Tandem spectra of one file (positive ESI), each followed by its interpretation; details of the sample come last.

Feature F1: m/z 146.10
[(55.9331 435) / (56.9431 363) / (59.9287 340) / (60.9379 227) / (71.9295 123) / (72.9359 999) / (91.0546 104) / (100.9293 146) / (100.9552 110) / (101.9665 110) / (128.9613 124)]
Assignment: Reads as inorganic or metal-containing ion. RT 664 s.

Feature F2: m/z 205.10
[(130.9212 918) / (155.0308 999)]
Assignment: Reads as inorganic or metal-containing ion. This scan alone may not settle the call. RT 665 s.

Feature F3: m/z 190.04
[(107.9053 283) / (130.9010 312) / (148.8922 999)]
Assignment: Reads as inorganic or metal-containing ion. This scan alone may not settle the call. RT 664 s.

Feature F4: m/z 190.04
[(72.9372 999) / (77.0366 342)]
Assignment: Reads as inorganic or metal-containing ion. This scan alone may not settle the call. RT 658 s.

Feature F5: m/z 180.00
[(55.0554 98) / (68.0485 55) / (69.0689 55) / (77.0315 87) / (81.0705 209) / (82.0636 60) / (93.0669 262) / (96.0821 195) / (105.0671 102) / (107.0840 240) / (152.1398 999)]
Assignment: Reads as inorganic or metal-containing ion. This scan alone may not settle the call. RT 665 s.

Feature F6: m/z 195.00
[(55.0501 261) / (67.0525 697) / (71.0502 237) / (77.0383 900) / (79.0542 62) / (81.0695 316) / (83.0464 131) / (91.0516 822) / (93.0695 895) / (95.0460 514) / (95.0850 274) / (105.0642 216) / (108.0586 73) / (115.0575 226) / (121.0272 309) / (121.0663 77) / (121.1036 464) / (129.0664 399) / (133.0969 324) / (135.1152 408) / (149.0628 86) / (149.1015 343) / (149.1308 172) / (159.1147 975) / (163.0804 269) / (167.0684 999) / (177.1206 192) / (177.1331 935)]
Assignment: Unassigned. RT 662 s.

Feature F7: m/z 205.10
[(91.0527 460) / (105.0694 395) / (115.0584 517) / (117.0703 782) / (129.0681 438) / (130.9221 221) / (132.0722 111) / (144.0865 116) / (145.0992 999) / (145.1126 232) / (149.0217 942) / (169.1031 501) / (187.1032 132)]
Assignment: Reads as inorganic or metal-containing ion. This scan alone may not settle the call. The spectrum may be mixed. RT 659 s.

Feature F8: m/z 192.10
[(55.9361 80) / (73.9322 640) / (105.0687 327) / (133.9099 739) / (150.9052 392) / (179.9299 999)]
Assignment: Reads as inorganic or metal-containing ion. This scan alone may not settle the call. RT 659 s.

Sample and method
Species: Mus musculus
Mass spectrometer: ABI Sciex 5600 TripleTOF
Genotype: wild type
Treatment: none (chow diet)
Material: serum
Sample: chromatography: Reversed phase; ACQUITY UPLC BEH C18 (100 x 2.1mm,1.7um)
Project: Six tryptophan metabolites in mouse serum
